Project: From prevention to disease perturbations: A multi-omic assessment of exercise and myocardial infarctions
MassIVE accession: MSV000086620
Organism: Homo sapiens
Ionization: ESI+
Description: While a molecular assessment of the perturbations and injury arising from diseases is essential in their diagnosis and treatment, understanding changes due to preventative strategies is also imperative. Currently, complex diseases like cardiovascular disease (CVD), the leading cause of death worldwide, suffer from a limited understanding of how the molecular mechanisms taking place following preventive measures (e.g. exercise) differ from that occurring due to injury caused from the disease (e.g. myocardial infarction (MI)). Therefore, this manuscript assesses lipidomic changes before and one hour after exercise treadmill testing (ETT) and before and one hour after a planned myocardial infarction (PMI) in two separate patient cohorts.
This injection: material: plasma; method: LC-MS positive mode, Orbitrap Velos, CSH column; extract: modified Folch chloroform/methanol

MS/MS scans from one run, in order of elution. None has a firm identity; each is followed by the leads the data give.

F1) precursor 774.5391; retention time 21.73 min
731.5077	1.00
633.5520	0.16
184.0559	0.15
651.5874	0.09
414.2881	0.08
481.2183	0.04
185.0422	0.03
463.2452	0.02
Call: Tentative composition C43H78NNaO7P+. A better scan would help confirm this. Some main peaks are unassigned, so the spectrum may be mixed.

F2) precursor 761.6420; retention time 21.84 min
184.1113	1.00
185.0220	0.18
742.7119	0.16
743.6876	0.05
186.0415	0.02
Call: Tentatively the lipid SM 38:1;O2 (C43H87N2O6P, [M+H]+). What was isolated is the M+2 isotope of that ion.

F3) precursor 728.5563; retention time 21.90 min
392.3152	1.00 [C24H42NO3+]
337.3918	0.28
710.5771	0.13
390.6573	0.03
587.5192	0.02
Call: Probably PE 36:1, C41H80NO8P, as [M+H-H2O]+.

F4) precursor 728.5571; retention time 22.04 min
392.2802	1.00 [C23H38NO4+]
337.2759	0.22 [C24H35N+•]
710.5903	0.12
390.3068	0.03
Call: Likely formula C41H78NO7P ([M+H]+, ion C41H79NO7P+).

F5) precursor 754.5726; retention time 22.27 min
392.2706	1.00
363.2851	0.33
736.5715	0.14
613.5302	0.04 [C37H74O4P+]
392.9357	0.03
294.3207	0.02
Call: Tentative composition C43H81NO7P+.

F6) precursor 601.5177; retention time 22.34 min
601.5193	1.00 [C39H69O4+ (precursor)]
95.0854	0.23 [C7H11+]
109.1012	0.17 [C8H13+]
545.4938	0.16 [C36H65O3+ loss of C3H4O]
263.2374	0.15 [C18H31O+]
121.1012	0.13 [C9H13+]
135.1171	0.12 [C10H15+]
123.1170	0.11 [C9H15+]
527.4832	0.10 [C36H63O2+ loss of C3H6O2]
149.1327	0.08 [C11H17+]
265.2528	0.08 [C18H33O+]
97.1010	0.08 [C7H13+]
137.1327	0.06 [C10H17+]
245.2268	0.06 [C18H29+]
Call: Tentative composition C39H69O4+.

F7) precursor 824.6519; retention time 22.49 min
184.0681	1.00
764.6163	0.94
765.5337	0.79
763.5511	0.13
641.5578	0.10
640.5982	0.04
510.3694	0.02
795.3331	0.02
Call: Tentative composition C48H91NO7P+. Some main peaks are unassigned, so the spectrum may be mixed.

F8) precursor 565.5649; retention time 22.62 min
282.2796	1.00 [C18H36NO+]
310.3106	0.97 [C20H40NO+]
327.3374	0.48 [C20H43N2O+]
299.3064	0.46 [C18H39N2O+]
281.2960	0.28 [C18H37N2+]
309.3271	0.26 [C20H41N2+]
311.3142	0.18
283.2828	0.16
328.3408	0.09
300.3098	0.08
565.5686	0.04 [C36H73N2O2+ (precursor)]
Call: [M+H]+ of C36H72N2O2; probably N-[2-(hexadecanoylamino)ethyl]octadecanamide, CCCCCCCCCCCCCCCCCC(=O)NCCNC(=O)CCCCCCCCCCCCCCC or a near isomer.
Ranked candidates for C36H72N2O2 [M+H]+: N-[2-(hexadecanoylamino)ethyl]octadecanamide, CCCCCCCCCCCCCCCCCC(=O)NCCNC(=O)CCCCCCCCCCCCCCC: 73%; none of these: 27%

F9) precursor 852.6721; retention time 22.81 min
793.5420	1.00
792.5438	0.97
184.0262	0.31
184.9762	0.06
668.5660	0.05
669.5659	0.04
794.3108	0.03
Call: Tentative composition C50H93NO7P+. What was isolated is the M+2 isotope of that ion.

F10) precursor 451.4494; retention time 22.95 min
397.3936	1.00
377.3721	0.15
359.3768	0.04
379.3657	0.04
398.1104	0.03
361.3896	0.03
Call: Tentative composition C30H59O2+. Another ion of the same compound would help confirm this. Some main peaks are unassigned, so the spectrum may be mixed.

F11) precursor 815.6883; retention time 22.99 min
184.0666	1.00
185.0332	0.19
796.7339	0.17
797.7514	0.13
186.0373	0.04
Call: Tentative composition C47H94N2O6P+. What was isolated is the M+2 isotope of that ion.

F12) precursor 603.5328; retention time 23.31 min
603.5328	1.00 [C39H71O4+ (precursor)]
236.2374	0.76
95.0852	0.51 [C7H11+]
237.2407	0.50
109.1011	0.38 [C8H13+]
121.1011	0.33 [C9H13+]
135.1169	0.33 [C10H15+]
265.2529	0.29 [C18H33O+]
97.1009	0.26 [C7H13+]
149.1325	0.19 [C11H17+]
123.1168	0.17 [C9H15+]
247.2421	0.16 [C18H31+]
254.2477	0.16
111.1167	0.13 [C8H15+]
Call: Ion formula C39H71O4+; adduct and structure open. Likely class: Glycerolipids.

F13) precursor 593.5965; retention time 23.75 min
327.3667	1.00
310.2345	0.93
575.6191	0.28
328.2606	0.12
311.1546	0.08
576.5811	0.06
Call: Tentative composition C38H77N2O2+. A better scan would help confirm this. Some main peaks are unassigned, so the spectrum may be mixed.

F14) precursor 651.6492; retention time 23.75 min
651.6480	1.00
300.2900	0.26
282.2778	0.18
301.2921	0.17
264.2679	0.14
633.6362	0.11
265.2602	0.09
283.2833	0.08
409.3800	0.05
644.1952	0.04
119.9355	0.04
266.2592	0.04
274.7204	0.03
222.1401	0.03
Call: Reads as inorganic or metal-containing ion. A better scan would help confirm this.

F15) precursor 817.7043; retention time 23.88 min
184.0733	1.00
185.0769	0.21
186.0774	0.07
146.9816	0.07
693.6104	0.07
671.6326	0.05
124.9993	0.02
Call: Tentative composition C47H96N2O6P+. What was isolated is the M+2 isotope of that ion.
